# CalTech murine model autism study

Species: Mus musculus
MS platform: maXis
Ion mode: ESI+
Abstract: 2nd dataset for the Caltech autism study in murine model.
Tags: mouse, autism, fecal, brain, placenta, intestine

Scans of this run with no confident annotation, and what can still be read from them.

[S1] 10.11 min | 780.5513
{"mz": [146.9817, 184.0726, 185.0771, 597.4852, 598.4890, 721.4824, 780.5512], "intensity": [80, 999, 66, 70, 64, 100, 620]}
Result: Tentative composition C42H80NNaO8P+.
Fragment ions: 146.9817 C2H5NaO4P+; 780.5512 C42H80NNaO8P+ precursor

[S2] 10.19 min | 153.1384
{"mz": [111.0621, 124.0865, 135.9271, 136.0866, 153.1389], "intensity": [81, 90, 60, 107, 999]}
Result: Tentative composition C9H17N2+. A better scan would help confirm this.

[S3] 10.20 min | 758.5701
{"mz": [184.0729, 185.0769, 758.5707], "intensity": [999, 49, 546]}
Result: Tentatively the lipid PC 34:2 (C42H80NO8P, [M+H]+).
Fragment ions: 184.0729 C5H15NO4P+; 758.5707 C42H81NO8P+ precursor
